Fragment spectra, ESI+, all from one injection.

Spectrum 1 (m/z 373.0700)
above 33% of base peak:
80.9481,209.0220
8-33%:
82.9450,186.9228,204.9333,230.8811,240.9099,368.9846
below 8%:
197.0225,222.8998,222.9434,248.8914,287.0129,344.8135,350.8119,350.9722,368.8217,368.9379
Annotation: Reads as inorganic or metal-containing ion. (p = 0.65). Retention 0.7 min.

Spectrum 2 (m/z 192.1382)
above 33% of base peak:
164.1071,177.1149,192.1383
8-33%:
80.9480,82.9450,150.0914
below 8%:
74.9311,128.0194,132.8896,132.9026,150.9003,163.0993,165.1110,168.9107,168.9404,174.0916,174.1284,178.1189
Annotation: Tentative composition C12H18NO+. Possibly formed in the source. (p = 0.72). Retention 0.8 min.
Peak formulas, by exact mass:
  150.0914: C9H12NO+ (C3H6 lost)
  164.1071: C10H14NO+ (C2H4 lost)
  174.1284: C12H16N+ (H2O lost)
  192.1383: C12H18NO+ (precursor)

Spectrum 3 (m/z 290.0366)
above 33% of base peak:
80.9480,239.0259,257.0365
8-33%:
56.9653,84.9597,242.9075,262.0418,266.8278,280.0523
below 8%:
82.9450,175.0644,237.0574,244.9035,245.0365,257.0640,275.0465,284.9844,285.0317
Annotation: Reads as metal adduct ion. (p = 0.58). Retention 0.8 min.

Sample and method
Source given for the study: environmental samples
MS platform: Q Exactive
Preparation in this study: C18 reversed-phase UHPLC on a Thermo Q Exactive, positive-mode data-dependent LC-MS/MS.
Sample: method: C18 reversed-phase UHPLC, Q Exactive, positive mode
Project: EMP 500 Metabolomics
